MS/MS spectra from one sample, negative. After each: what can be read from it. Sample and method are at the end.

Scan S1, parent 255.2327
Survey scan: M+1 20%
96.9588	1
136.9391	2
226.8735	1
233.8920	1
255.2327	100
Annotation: Best ion formula, uncertain: C16H31O2-. tR 15.1 min. CE 35.

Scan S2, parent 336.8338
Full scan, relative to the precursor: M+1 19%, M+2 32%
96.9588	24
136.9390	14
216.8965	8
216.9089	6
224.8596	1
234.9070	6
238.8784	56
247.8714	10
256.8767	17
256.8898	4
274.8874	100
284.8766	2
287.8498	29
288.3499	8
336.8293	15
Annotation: Likely inorganic or metal-containing ion. tR 15.1 min. CE 35.

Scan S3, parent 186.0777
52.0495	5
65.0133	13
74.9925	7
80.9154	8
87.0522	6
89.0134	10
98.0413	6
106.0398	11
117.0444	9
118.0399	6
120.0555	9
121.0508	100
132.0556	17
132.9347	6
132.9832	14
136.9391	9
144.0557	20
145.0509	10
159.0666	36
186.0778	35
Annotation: Ion formula C9H8N5-; adduct and structure open. This scan alone may not settle the call. tR 15.2 min. CE 35.

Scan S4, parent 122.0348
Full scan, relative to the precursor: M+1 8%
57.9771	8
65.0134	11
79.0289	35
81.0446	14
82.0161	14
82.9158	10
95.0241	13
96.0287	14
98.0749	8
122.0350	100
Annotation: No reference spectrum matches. No confident formula. Precursor loses HCN to 95.0241, HNCO to 79.0289. tR 15.4 min. CE 35.

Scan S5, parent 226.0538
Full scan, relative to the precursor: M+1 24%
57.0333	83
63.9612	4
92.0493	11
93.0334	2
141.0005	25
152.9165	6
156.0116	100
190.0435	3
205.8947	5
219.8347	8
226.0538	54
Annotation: Best ion formula, uncertain: C10H12NO3S-. The call may need more than this one scan. tR 15.1 min. CE 35.

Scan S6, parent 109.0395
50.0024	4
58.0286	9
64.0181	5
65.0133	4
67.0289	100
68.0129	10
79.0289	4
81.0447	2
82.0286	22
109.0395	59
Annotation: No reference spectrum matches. No confident formula. Precursor loses HCN to 82.0286, C2H2O to 67.0289. tR 15.1 min. CE 35.

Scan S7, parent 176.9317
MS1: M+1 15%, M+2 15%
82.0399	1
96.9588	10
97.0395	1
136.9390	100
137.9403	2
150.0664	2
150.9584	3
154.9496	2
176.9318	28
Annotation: Likely inorganic or metal-containing ion. tR 15.1 min. CE 35.

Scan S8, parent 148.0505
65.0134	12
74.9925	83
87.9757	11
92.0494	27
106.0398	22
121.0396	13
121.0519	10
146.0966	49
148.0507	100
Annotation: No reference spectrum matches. No confident formula. The spectrum may be mixed. tR 15.0 min. CE 35.

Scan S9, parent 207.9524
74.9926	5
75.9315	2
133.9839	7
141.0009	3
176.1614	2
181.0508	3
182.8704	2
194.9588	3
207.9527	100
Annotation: Likely inorganic or metal-containing ion. This scan alone may not settle the call. tR 15.5 min. CE 35.

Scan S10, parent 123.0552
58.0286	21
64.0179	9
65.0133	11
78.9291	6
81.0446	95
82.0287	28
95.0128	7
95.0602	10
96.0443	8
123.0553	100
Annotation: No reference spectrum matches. No confident formula. Precursor loses CO to 95.0602, C2H2O to 81.0446. tR 15.3 min. CE 35.

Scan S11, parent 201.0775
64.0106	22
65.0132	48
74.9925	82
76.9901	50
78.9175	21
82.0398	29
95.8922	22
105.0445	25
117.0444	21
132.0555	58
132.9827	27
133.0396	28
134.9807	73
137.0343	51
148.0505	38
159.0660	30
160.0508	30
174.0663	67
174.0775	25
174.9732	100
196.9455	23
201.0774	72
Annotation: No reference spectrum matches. No confident formula. Precursor loses HCN to 174.0663. tR 15.4 min. CE 35.

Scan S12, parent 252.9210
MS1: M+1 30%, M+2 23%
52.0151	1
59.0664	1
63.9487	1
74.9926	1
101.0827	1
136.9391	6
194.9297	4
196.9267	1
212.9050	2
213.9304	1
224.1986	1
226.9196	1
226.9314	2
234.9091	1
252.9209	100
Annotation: Likely inorganic or metal-containing ion. tR 15.4 min. CE 35.

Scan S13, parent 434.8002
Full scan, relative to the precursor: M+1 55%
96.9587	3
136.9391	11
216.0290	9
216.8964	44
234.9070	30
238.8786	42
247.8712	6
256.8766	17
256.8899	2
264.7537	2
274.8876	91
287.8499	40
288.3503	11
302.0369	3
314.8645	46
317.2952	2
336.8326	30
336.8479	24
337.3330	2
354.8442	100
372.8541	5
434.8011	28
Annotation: Likely inorganic or metal-containing ion. tR 15.0 min. CE 35.

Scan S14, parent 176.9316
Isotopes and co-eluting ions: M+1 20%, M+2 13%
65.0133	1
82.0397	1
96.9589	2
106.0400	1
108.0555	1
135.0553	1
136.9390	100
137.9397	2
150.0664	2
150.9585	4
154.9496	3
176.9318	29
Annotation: Likely inorganic or metal-containing ion. tR 15.5 min. CE 35.

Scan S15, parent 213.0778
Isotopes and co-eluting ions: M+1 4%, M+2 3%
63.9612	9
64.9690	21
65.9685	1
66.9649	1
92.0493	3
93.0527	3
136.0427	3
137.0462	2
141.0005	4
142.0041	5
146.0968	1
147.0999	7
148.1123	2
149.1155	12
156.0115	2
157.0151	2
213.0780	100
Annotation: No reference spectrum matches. No confident formula. Precursor loses C4H8 to 157.0151. By mass alone: 157.0151 C6H5O5-. tR 14.8 min. CE 35.

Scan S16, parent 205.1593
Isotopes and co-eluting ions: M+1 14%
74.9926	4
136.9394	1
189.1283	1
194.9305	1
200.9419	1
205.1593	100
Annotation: Best ion formula, uncertain: C14H21O-. tR 15.3 min. CE 35.

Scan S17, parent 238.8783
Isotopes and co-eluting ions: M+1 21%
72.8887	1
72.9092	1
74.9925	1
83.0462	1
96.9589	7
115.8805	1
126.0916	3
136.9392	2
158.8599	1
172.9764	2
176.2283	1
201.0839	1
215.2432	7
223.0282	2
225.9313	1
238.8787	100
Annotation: Likely inorganic or metal-containing ion. This scan alone may not settle the call. tR 15.1 min. CE 35.

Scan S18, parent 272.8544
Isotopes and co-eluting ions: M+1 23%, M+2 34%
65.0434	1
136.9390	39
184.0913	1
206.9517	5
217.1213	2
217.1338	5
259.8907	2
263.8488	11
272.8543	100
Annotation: Likely inorganic or metal-containing ion. tR 15.1 min. CE 35.

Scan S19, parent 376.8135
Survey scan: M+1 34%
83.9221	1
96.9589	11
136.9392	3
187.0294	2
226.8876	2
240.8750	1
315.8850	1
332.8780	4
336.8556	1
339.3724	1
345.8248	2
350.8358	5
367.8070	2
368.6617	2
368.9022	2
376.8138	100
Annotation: Likely inorganic or metal-containing ion. tR 15.1 min. CE 35.

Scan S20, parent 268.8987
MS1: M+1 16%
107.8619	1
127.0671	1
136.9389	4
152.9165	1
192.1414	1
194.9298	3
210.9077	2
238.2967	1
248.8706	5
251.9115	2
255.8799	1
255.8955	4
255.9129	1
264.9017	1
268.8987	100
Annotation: Likely inorganic or metal-containing ion. tR 15.3 min. CE 35.

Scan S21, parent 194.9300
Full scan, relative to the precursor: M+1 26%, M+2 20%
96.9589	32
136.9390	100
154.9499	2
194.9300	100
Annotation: Likely inorganic or metal-containing ion. tR 15.3 min. CE 35.

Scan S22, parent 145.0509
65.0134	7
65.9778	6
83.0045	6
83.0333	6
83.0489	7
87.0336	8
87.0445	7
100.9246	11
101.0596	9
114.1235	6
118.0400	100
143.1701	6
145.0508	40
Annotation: Best ion formula, uncertain: C6H9O4-. The call may need more than this one scan. Much of the strong signal is not assigned to this ion. tR 15.1 min. CE 35.

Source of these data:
Instrument: Q Exactive
Setting: Puget Sound seawater, 8 m depth, summer
Time: 0 hours
Latitude and longitude as deposited: 48.15 N, 123.01 W
Material: marine particulate matter on filter
Dose: 90 nM
Treatment: 13C7,15N-labelled homarine
Method: HILIC negative mode DDA
Project: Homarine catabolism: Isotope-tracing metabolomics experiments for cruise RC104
